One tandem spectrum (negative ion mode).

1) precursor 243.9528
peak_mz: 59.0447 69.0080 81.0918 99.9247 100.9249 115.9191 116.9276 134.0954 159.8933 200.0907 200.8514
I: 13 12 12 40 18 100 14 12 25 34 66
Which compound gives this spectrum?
Reads as inorganic or metal-containing ion. Estimated probability 0.65. It comes off at 0.6 min. CE 40.

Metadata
Organism: Mus musculus
Instrument: Thermo Q Exactive Plus Orbitrap
Preparation in this study: Heart tissue two-phase lipid extraction, dried and resuspended in acetonitrile/isopropanol/water. CSH C18 UHPLC, Q Exactive Plus, positive and negative ESI, full MS plus data-dependent MS/MS.
Treatment: transverse aortic constriction
Genotype: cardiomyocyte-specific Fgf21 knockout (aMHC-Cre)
Method: negative ion mode, reversed phase C18
Time: 8 weeks post-surgery
Material: heart
Dataset: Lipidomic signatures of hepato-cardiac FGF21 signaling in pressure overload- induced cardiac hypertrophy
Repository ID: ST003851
